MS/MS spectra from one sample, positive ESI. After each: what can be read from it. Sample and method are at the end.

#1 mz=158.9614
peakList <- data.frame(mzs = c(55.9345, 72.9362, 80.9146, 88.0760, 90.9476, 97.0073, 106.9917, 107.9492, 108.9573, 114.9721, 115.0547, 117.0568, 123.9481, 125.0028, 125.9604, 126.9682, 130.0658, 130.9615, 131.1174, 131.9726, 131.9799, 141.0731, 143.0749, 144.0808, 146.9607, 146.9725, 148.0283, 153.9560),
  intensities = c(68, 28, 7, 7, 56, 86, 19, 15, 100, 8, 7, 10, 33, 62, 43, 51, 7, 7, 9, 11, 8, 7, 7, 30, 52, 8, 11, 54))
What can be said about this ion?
Reads as inorganic or metal-containing ion. Estimated probability 0.80. RT = 1.9 min

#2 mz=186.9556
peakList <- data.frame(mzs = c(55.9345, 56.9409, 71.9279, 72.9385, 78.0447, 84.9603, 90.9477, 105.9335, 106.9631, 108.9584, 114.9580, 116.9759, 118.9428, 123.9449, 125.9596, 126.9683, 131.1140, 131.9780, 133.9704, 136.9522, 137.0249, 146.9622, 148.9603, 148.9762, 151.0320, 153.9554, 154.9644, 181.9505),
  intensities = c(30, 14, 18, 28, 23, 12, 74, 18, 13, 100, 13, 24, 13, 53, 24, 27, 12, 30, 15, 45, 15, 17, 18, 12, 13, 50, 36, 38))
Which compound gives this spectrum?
Reads as inorganic or metal-containing ion. Estimated probability 0.65. RT = 1.9 min

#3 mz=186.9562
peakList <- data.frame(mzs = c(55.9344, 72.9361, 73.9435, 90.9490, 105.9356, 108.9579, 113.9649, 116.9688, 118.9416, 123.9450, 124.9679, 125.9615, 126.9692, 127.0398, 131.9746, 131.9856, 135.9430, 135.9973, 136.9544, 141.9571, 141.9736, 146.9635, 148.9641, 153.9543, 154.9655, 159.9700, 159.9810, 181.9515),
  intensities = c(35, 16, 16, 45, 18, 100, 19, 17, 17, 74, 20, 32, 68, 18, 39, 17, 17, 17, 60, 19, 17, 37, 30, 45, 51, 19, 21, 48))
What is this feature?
Reads as inorganic or metal-containing ion. Estimated probability 0.80. RT = 1.9 min

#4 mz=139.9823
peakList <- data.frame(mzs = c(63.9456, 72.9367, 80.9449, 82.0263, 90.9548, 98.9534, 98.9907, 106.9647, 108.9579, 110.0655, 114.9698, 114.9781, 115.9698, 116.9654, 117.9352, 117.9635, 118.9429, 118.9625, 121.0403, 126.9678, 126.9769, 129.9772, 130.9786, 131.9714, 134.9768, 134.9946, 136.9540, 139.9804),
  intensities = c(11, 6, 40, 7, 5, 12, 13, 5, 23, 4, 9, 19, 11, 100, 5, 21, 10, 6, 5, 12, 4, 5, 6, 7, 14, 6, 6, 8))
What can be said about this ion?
Reads as inorganic or metal-containing ion. Estimated probability 0.65. RT = 1.8 min

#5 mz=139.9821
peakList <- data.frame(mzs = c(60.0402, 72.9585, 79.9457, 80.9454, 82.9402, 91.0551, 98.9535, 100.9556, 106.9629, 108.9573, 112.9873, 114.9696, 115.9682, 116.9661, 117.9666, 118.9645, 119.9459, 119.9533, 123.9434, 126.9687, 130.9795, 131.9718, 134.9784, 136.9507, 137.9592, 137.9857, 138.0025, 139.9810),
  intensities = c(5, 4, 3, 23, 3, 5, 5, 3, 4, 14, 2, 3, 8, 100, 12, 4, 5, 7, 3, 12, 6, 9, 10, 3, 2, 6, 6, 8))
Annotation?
Reads as inorganic or metal-containing ion. Estimated probability 0.65. RT = 1.8 min

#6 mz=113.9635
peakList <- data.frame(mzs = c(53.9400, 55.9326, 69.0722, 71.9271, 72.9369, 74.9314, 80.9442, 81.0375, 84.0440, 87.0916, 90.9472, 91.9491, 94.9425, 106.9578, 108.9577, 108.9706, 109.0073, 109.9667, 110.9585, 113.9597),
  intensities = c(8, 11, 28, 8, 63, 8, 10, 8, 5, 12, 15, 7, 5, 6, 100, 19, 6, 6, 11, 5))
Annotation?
Reads as inorganic or metal-containing ion. Estimated probability 0.65. RT = 1.9 min

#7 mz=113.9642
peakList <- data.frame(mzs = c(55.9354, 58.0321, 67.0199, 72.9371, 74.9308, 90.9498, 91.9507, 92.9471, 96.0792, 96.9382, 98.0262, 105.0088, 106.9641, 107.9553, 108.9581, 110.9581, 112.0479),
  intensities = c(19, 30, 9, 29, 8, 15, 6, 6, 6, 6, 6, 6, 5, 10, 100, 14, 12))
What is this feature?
Reads as inorganic or metal-containing ion. Estimated probability 0.80. RT = 1.9 min

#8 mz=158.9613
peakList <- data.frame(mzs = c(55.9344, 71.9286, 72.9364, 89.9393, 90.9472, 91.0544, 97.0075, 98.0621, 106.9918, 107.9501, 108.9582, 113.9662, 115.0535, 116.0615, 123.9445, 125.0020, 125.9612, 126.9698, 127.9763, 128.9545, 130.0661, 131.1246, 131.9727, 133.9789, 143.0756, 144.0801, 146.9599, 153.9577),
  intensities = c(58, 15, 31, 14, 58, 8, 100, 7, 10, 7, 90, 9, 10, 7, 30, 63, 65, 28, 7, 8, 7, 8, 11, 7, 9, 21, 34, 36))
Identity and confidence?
Reads as inorganic or metal-containing ion. Estimated probability 0.80. RT = 1.9 min

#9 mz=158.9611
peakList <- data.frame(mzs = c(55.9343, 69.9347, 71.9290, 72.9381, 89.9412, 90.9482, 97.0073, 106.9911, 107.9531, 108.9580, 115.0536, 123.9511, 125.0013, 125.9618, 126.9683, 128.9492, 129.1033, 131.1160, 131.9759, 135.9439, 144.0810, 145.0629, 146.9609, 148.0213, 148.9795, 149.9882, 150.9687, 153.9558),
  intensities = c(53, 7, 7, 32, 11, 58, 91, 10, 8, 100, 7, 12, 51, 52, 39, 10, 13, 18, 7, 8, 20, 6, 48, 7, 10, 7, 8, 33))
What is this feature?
Reads as inorganic or metal-containing ion. Estimated probability 0.80. RT = 1.8 min

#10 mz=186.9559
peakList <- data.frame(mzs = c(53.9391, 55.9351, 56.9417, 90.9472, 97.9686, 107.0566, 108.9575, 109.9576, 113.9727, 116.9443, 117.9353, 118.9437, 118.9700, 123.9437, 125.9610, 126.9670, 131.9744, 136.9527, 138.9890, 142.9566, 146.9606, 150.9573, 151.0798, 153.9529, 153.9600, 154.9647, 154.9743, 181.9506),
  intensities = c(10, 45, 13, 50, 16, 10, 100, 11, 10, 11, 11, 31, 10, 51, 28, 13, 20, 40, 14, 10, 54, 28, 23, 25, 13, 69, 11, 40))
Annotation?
Reads as inorganic or metal-containing ion. Estimated probability 0.80. RT = 1.9 min

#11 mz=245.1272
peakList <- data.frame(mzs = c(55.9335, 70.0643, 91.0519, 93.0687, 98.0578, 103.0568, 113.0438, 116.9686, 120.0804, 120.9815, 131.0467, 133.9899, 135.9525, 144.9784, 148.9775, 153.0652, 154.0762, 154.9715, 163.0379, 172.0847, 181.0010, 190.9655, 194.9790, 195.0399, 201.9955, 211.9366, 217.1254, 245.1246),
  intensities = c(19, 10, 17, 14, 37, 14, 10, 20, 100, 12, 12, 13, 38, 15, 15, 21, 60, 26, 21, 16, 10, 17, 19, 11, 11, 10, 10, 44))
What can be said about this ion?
Best ion formula, uncertain: C14H17N2O2+. Some main peaks are unassigned, so the spectrum may be mixed. RT = 1.9 min

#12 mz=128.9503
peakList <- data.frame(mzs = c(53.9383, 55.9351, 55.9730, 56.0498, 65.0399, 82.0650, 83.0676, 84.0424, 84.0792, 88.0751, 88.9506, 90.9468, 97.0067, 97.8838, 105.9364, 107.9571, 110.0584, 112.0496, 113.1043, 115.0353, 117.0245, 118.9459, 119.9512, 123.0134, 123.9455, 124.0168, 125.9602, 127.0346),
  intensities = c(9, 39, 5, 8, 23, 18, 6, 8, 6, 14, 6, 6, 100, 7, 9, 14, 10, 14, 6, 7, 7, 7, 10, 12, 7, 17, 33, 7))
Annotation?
Best ion formula, uncertain: C2H3Cl2O2+. Some main peaks are unassigned, so the spectrum may be mixed. RT = 1.9 min

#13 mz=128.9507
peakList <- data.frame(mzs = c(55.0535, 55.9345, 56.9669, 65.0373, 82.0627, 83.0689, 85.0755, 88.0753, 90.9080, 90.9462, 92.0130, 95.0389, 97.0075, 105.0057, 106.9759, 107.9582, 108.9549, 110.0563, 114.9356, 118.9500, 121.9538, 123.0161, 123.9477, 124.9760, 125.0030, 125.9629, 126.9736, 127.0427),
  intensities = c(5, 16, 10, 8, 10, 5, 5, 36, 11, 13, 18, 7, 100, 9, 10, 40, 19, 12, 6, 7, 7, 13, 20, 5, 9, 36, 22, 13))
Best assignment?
Best ion formula, uncertain: C2H3Cl2O2+. A better scan would help confirm this. Some main peaks are unassigned, so the spectrum may be mixed. RT = 2.0 min

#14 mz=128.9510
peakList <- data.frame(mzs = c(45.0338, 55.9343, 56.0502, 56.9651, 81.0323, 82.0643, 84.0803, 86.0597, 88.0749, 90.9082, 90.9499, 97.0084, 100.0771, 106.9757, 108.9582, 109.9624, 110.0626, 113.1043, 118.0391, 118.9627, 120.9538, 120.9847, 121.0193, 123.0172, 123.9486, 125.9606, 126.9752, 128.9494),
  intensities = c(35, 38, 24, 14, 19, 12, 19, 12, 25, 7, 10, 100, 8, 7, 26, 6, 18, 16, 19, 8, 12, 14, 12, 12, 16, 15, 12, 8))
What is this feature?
Formula: undetermined. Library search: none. RT = 2.0 min

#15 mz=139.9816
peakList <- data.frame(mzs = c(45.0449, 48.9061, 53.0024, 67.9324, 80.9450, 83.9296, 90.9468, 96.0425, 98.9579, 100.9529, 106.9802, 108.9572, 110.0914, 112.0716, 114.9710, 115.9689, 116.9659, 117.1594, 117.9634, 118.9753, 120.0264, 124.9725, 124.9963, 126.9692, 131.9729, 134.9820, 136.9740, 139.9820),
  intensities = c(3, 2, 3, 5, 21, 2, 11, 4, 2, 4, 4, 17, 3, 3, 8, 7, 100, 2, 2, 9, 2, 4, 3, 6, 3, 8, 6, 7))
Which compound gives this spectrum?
Reads as inorganic or metal-containing ion. Estimated probability 0.65. RT = 1.8 min

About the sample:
Species: Dictyotales
Mass spectrometer: UHPLC-ESI-MS qTof
Preparation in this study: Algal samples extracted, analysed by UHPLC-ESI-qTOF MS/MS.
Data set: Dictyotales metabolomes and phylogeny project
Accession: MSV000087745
